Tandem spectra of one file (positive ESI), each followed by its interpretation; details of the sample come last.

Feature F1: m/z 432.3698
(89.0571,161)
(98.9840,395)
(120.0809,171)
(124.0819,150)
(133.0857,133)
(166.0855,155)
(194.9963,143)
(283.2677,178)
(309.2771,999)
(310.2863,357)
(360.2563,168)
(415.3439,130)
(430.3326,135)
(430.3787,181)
Ion formula probably C24H50NO5+. A better scan would help confirm this. Some main peaks are unassigned, so the spectrum may be mixed. It comes off at 465 s.

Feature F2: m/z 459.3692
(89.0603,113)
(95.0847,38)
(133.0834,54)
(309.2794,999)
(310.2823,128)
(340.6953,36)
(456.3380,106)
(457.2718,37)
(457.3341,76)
Likely formula C26H50O6 ([M+H]+, ion C26H51O6+). (p = 0.81). It comes off at 462 s.
Annotated peaks: 309.2794 C20H37O2+

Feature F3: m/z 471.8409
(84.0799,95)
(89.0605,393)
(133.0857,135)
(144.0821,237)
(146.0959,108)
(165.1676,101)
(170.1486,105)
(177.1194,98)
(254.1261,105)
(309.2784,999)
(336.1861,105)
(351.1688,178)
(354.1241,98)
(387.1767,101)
Low-mass fragments fit 146.0959 C10H12N+, 89.0605 C4H9O2+, 84.0799 C5H10N+. Often a marker: 89.0605 (polyethylene glycol unit); isomers are possible. No formula scored well. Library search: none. It comes off at 464 s.

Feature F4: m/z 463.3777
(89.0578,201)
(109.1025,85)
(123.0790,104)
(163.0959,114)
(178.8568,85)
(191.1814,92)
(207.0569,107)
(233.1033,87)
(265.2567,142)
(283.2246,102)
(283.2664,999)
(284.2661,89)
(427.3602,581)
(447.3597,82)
Composition C29H51O4+; not identified further. A better scan would help confirm this. Some main peaks are unassigned, so the spectrum may be mixed. It comes off at 449 s.

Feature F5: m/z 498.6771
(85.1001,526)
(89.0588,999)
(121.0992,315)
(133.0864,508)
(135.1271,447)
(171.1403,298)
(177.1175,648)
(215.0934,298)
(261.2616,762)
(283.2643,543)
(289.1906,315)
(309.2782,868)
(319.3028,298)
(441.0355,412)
Low-mass fragments fit 89.0588 C4H9O2+, 85.1001 C6H13+. Often a marker: 89.0588 (polyethylene glycol unit); isomers are possible. No formula scored well. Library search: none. It comes off at 447 s.

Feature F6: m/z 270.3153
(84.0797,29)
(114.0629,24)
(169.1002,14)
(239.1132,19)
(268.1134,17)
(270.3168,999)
Composition C18H40N+; not identified further. It comes off at 493 s.

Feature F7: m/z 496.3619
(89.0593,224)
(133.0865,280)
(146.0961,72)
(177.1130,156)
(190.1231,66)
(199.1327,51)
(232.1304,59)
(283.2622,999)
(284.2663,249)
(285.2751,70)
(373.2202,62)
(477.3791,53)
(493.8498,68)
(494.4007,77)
Ion formula probably C28H50NO6+. A better scan would help confirm this. (p = 0.80). It comes off at 460 s.
Annotated peaks: 146.0961 C10H12N+; 190.1231 C12H16NO+; 199.1327 C11H19O3+; 283.2622 C18H35O2+

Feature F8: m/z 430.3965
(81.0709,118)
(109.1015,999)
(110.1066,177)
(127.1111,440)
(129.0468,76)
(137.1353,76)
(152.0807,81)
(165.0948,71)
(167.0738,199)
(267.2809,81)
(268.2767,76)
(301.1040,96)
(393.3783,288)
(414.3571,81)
Ion formula probably C26H53O4+. What was isolated is the M+1 isotope of that ion. (p = 0.84). It comes off at 504 s.

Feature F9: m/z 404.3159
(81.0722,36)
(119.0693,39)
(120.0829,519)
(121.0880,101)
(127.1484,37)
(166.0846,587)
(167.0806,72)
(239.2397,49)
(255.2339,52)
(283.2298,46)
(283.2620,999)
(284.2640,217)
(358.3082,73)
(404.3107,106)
Ion formula probably C23H43NNaO3+. This ion alone may not settle the call. It comes off at 450 s.

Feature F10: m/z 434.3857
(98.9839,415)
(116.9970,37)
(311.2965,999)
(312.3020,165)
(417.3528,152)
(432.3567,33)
Composition C24H52NO5+; not identified further. Some main peaks are unassigned, so the spectrum may be mixed. It comes off at 493 s.

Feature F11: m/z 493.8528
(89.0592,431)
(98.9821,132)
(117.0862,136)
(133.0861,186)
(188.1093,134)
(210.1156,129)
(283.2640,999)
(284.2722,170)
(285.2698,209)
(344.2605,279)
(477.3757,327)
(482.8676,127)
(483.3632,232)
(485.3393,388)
Low-mass fragments fit 89.0592 C4H9O2+. Often a marker: 89.0592 (polyethylene glycol unit); isomers are possible. No formula scored well. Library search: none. It comes off at 462 s.

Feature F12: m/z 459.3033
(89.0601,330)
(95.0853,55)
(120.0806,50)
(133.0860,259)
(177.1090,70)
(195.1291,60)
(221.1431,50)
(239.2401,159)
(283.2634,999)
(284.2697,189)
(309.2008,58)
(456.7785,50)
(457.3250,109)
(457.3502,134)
Low-mass fragments fit 95.0853 C7H11+, 89.0601 C4H9O2+. Often a marker: 89.0601 (polyethylene glycol unit); isomers are possible. No formula scored well. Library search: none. It comes off at 444 s.

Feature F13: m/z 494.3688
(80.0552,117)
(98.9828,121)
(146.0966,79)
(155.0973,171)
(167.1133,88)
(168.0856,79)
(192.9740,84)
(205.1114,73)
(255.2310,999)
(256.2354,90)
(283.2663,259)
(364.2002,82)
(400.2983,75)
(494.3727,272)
Low-mass fragments fit 146.0966 C10H12N+. No formula scored well. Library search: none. It comes off at 445 s.

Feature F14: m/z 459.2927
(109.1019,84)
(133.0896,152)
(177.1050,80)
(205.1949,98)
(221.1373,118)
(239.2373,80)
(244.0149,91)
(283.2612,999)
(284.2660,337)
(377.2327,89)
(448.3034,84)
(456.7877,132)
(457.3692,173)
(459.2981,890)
Losses from the precursor: C6H8O6 to 283.2612. Low-mass fragments fit 109.1019 C8H13+. No formula scored well. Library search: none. It comes off at 445 s.

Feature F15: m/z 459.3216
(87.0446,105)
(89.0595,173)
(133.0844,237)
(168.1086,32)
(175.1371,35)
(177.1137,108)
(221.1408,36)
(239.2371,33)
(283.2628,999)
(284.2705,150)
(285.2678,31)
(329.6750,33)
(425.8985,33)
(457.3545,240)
Low-mass fragments fit 89.0595 C4H9O2+, 87.0446 C4H7O2+. Often a marker: 89.0595 (polyethylene glycol unit); isomers are possible. No formula scored well. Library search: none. It comes off at 443 s.

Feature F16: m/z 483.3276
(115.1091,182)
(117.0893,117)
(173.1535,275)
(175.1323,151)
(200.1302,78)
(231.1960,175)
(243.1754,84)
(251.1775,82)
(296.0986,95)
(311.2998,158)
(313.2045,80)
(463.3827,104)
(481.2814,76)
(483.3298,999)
Ion formula probably C25H48NaO7+. This ion alone may not settle the call. It comes off at 480 s.

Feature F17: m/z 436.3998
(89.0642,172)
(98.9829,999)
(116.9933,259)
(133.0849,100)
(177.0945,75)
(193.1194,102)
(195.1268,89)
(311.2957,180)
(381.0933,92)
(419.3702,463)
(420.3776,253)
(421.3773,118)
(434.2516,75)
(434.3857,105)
Ion formula probably C24H54NO5+. Some main peaks are unassigned, so the spectrum may be mixed. It comes off at 479 s.

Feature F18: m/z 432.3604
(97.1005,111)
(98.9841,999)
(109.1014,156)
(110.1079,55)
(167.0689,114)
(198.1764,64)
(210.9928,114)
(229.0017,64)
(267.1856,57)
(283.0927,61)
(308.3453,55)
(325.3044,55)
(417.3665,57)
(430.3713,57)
Low-mass fragments fit 109.1014 C8H13+, 97.1005 C7H13+. No formula scored well. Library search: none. It comes off at 507 s.

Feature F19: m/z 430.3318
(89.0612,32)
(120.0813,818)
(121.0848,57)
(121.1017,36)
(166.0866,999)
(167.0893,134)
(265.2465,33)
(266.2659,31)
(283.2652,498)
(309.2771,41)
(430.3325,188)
A weak lead: FA 18:1 amide of phenylalanine, C27H43NO3, [M+H]+. (p = 0.65). It comes off at 457 s.
Annotated peaks: 120.0813 C8H10N+; 166.0866 C9H12NO2+; 309.2771 C20H37O2+; 430.3325 precursor

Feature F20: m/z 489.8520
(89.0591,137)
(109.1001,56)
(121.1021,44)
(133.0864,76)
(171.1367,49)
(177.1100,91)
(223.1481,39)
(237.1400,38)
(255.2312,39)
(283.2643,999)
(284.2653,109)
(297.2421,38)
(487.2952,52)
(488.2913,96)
Low-mass fragments fit 89.0591 C4H9O2+. No formula scored well. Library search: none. It comes off at 441 s.

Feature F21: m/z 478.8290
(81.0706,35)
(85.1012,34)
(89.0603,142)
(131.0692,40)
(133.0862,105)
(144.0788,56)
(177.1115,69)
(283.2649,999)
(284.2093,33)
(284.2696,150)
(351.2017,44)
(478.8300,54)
Low-mass fragments fit 89.0603 C4H9O2+. No formula scored well. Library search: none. It comes off at 442 s.

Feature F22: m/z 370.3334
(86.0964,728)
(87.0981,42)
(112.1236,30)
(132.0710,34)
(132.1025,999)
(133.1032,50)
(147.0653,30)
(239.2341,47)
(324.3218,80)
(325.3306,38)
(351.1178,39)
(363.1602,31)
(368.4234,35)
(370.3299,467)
Composition C22H44NO3+; not identified further. A better scan would help confirm this. (p = 0.97). It comes off at 452 s.
Annotated peaks: 86.0964 C5H12N+; 132.1025 C6H14NO2+; 370.3299 precursor

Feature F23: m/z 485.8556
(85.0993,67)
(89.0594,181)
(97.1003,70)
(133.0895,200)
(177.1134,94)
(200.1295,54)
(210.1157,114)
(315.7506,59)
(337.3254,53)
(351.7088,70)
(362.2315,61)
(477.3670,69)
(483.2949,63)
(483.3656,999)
Low-mass fragments fit 97.1003 C7H13+, 89.0594 C4H9O2+. Often a marker: 89.0594 (polyethylene glycol unit); isomers are possible. No formula scored well. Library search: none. It comes off at 497 s.

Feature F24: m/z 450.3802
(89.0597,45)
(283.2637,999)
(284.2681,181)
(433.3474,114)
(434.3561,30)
Composition C24H52NO6+; not identified further. Some main peaks are unassigned, so the spectrum may be mixed. It comes off at 458 s.

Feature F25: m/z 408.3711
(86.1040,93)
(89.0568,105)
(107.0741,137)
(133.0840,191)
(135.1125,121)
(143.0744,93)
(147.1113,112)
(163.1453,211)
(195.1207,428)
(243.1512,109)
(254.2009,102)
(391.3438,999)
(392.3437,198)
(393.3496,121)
Ion formula probably C22H50NO5+. A better scan would help confirm this. Some main peaks are unassigned, so the spectrum may be mixed. It comes off at 441 s.

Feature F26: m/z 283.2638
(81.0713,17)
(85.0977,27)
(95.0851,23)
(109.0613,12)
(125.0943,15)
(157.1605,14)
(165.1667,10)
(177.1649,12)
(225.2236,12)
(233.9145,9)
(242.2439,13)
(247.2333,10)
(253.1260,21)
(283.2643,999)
Ion formula probably C18H35O2+. May be an in-source fragment. It comes off at 450 s.

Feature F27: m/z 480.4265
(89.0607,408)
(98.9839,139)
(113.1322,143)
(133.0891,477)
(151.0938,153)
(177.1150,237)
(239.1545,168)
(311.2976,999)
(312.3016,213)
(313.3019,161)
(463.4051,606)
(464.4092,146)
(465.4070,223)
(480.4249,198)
Ion formula probably C26H58NO6+. It comes off at 476 s.

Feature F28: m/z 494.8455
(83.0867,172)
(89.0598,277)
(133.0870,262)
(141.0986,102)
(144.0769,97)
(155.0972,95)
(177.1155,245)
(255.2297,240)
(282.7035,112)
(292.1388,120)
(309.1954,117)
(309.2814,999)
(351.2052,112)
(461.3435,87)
Low-mass fragments fit 89.0598 C4H9O2+. Often a marker: 89.0598 (polyethylene glycol unit); isomers are possible. No formula scored well. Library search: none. It comes off at 448 s.

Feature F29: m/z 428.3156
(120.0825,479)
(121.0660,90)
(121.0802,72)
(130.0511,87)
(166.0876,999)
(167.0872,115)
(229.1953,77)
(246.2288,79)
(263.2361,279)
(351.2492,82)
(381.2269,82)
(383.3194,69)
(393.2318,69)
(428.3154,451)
Composition C27H42NO3+; not identified further. A better scan would help confirm this. It comes off at 436 s.

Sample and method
Organism or sample type: Homo sapiens
Acquired on: maXis impact HD
Method: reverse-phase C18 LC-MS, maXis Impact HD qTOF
Material: stool (fecal swab)
Extract: 90% ethanol-water
Project: American Gut Phase 1 - Metabolomics
